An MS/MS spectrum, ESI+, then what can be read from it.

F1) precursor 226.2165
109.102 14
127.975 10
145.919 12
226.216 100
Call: Best ion formula, uncertain: C14H28NO+. May be an in-source fragment. Observed at 5.6 min.

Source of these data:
Organism: Homo sapiens
Mass spectrometer: maXis
Preparation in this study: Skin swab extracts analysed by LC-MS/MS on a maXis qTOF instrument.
Study design: Skin swab extracts from human subjects, including lesions, were analysed by LC-MS/MS for untargeted metabolomics. Swabs were arranged on two plates, with blanks, pooled QCs, saline and lotion controls.
Material: skin swab extract
Project: skin swabs
Repository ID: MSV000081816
